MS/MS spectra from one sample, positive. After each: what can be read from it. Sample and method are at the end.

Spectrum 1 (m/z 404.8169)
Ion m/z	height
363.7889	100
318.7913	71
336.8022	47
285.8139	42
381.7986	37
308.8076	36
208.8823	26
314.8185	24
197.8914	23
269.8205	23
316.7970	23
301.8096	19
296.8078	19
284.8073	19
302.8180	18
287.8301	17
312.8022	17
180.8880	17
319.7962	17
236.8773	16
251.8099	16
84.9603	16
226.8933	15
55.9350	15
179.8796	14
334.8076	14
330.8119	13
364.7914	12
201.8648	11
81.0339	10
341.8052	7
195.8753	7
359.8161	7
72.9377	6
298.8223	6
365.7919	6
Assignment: Reads as inorganic or metal-containing ion. (p = 0.80). Retention 431 s.

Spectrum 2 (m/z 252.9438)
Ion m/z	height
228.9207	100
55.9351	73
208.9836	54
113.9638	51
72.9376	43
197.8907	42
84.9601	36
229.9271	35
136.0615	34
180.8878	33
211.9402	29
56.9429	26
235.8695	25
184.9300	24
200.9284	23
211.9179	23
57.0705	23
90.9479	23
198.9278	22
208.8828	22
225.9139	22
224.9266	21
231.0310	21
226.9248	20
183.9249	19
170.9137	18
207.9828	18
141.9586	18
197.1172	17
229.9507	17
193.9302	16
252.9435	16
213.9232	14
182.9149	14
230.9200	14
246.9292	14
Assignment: Reads as inorganic or metal-containing ion. (p = 0.80). Retention 438 s.

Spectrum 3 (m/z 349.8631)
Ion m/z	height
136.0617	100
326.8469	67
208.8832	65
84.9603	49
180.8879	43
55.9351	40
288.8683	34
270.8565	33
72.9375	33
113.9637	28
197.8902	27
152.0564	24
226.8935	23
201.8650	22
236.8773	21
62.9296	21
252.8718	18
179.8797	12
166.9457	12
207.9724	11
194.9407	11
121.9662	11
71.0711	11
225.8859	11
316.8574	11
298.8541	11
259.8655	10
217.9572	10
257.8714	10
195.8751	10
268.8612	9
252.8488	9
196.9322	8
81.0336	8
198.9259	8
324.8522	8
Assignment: Reads as inorganic or metal-containing ion. (p = 0.65). Retention 427 s.

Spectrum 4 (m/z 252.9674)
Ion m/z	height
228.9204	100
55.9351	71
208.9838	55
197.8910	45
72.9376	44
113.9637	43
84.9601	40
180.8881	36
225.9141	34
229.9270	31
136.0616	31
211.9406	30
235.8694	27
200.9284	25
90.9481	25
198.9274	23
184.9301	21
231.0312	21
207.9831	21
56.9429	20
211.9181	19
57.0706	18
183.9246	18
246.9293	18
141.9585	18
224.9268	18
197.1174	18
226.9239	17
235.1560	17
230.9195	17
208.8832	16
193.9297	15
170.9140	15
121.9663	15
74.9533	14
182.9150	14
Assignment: Reads as inorganic or metal-containing ion. (p = 0.65). Retention 431 s.

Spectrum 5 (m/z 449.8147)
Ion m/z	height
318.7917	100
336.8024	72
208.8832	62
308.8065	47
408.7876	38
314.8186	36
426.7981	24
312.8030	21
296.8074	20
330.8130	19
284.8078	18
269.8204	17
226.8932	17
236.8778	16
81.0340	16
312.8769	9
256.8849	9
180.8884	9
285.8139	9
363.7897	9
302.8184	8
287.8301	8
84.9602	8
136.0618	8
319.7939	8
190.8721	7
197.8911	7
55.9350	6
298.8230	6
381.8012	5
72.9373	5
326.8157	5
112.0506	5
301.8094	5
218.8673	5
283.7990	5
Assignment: Reads as inorganic or metal-containing ion. (p = 0.80). Retention 432 s.

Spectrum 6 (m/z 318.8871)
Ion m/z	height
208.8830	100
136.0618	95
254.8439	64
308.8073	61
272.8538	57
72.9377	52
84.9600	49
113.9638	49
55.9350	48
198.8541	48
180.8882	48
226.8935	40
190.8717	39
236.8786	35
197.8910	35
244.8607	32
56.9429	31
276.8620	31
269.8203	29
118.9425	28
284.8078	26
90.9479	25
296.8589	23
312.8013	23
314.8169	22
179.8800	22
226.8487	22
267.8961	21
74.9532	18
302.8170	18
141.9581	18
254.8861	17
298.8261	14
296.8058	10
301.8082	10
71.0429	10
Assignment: Reads as inorganic or metal-containing ion. (p = 0.80). Retention 443 s.

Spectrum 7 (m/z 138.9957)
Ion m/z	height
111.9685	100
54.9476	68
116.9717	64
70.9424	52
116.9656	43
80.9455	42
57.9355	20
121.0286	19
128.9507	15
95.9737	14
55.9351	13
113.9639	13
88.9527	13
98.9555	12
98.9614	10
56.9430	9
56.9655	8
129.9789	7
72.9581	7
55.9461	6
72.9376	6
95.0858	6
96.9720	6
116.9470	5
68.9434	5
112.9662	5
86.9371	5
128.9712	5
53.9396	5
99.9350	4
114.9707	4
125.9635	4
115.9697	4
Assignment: Reads as inorganic or metal-containing ion. (p = 0.80). Retention 431 s.

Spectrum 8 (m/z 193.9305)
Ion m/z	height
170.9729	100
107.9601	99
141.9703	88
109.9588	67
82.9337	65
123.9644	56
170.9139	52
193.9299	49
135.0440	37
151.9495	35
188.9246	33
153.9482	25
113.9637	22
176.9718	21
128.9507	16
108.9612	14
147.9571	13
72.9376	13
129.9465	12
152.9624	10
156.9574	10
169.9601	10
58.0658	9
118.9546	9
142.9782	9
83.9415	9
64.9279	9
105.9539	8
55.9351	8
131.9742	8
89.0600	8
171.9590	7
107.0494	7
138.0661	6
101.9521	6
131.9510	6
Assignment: Reads as inorganic or metal-containing ion. (p = 0.80). Retention 444 s.

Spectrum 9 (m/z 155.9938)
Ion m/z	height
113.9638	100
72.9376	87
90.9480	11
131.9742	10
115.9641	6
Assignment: Reads as inorganic or metal-containing ion. (p = 0.80). Retention 434 s.

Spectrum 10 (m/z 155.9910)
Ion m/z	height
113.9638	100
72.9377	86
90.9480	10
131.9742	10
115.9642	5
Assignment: Reads as inorganic or metal-containing ion. (p = 0.80). Retention 446 s.

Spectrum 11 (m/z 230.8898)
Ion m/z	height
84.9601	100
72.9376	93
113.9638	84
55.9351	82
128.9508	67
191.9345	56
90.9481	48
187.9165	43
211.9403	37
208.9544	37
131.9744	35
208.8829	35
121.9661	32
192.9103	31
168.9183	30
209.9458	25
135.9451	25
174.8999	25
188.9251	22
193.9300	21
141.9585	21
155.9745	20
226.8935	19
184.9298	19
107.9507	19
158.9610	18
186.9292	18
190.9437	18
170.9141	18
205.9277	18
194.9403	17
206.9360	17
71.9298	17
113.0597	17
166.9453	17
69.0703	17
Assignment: Unassigned. Retention 435 s.

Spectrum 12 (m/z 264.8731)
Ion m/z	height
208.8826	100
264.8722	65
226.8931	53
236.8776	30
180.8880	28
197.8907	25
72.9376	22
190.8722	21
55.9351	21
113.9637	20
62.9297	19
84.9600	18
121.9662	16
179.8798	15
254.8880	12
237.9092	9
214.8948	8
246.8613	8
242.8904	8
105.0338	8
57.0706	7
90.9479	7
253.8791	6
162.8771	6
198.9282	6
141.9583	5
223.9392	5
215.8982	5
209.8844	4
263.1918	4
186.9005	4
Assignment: Reads as inorganic or metal-containing ion. (p = 0.80). Retention 436 s.

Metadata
Instrument: Q Exactive Plus
Run type: standard
Method: C8 reverse phase, positive mode ddMS2, Q Exactive Plus
Data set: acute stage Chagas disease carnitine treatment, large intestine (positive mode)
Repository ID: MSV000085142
